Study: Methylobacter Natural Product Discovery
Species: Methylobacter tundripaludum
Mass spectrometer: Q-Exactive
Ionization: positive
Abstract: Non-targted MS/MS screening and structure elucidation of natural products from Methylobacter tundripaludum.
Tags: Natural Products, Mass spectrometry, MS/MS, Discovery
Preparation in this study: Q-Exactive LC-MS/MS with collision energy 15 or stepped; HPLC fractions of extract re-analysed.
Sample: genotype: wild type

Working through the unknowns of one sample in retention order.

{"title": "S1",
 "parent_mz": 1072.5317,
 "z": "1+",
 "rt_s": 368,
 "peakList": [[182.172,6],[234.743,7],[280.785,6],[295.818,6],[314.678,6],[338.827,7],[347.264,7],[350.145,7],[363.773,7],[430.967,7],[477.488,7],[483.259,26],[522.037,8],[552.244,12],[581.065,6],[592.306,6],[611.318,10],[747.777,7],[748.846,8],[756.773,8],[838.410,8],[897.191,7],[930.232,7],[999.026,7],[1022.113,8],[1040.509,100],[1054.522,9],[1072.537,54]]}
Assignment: Neutral losses: CH4O to 1040.509.

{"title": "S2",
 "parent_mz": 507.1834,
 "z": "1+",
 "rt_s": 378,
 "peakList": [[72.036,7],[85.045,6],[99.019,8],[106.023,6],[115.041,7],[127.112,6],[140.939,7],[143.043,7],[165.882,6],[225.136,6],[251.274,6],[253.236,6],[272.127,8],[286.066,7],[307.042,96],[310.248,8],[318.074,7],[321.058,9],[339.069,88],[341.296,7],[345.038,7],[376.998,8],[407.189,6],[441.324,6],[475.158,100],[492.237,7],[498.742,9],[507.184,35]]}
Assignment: Neutral losses: CH4O to 475.158. By mass alone: 127.112 C8H15O+, 99.019 C3H3N2O2+.

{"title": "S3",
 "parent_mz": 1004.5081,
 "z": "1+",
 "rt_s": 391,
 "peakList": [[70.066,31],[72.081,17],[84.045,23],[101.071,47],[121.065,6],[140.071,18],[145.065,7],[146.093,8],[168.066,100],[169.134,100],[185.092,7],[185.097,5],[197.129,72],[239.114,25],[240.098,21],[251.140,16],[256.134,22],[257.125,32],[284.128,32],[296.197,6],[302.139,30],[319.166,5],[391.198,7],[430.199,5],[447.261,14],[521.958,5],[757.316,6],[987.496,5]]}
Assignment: Tentative composition C50H70N9O13+. (p = 0.53).
Peak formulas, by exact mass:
- 70.066 C4H8N+
- 72.081 C4H10N+
- 84.045 C4H6NO+
- 101.071 C4H9N2O+
- 121.065 C8H9O+
- 140.071 C7H10NO2+
- 145.065 C10H9O+
- 146.093 C5H12N3O2+
- 168.066 C8H10NO3+
- 169.134 C9H17N2O+
- 185.092 C8H13N2O3+
- 185.097 C13H13O+
- 197.129 C10H17N2O2+
- 239.114 C10H15N4O3+
- 251.140 C13H19N2O3+
- 256.134 C16H18NO2+
- 284.128 C17H18NO3+
- 296.197 C15H26N3O3+

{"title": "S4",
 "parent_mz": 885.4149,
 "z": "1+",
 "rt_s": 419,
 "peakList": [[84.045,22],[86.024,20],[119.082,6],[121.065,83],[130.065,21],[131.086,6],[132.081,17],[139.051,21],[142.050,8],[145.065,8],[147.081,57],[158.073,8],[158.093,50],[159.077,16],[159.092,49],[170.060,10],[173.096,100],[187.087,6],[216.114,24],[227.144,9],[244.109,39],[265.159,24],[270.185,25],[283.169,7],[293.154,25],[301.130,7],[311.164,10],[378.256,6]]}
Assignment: Tentative composition C45H57N8O11+. (p = 0.59).
Peak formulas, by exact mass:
- 84.045 C4H6NO+
- 86.024 C3H4NO2+
- 119.082 C4H11N2O2+
- 121.065 C8H9O+
- 130.065 C9H8N+
- 131.086 C10H11+
- 132.081 C9H10N+
- 139.051 C6H7N2O2+
- 142.050 C6H8NO3+
- 145.065 C10H9O+
- 147.081 C10H11O+
- 158.093 C6H12N3O2+
- 159.077 C6H11N2O3+
- 159.092 C10H11N2+
- 170.060 C11H8NO+
- 173.096 C12H13O+
- 187.087 C11H11N2O+
- 216.114 C12H14N3O+
- 227.144 C16H19O+
- 244.109 C13H14N3O2+
- 265.159 C19H21O+
- 270.185 C18H24NO+
- 283.169 C19H23O2+
- 293.154 C20H21O2+
- 311.164 C20H23O3+

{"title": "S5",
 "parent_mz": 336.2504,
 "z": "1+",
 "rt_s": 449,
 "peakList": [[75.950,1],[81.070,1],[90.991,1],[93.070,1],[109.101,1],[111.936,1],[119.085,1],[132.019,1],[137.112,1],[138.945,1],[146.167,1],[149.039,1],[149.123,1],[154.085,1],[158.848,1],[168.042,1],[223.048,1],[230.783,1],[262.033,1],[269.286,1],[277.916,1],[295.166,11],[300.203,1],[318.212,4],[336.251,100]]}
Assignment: By mass alone: 119.085 C9H11+, 109.101 C8H13+, 93.070 C7H9+, 81.070 C6H9+.

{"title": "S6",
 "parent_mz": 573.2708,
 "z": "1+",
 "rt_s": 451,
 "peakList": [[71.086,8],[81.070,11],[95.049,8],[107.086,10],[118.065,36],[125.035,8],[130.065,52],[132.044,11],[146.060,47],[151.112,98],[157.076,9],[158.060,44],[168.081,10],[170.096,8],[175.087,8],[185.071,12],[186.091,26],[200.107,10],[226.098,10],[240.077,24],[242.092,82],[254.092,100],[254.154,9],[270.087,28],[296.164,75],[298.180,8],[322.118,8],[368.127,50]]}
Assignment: By mass alone: 170.096 C12H12N+, 157.076 C10H9N2+, 151.112 C10H15O+, 130.065 C9H8N+, 125.035 C5H5N2O2+, 118.065 C8H8N+, 107.086 C8H11+, 95.049 C6H7O+, 81.070 C6H9+, 71.086 C5H11+. Possible markers: 130.065 (indole methylene).

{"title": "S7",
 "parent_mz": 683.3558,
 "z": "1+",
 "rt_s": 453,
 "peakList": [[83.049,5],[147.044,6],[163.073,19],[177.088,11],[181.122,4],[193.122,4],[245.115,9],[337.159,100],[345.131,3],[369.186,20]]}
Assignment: Tentative formulas, best first: C40H52NaO8+, score 0.08.

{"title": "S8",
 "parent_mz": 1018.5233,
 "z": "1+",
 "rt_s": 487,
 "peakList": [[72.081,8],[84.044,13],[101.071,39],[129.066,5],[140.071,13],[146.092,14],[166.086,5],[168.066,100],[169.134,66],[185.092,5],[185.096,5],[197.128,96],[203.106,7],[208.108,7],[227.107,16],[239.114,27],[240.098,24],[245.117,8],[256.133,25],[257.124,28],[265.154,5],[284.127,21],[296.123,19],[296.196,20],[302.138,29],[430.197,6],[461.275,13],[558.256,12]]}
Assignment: By mass alone: 146.092 C5H12N3O2+, 129.066 C5H9N2O2+, 101.071 C4H9N2O+, 84.044 C4H6NO+, 72.081 C4H10N+.
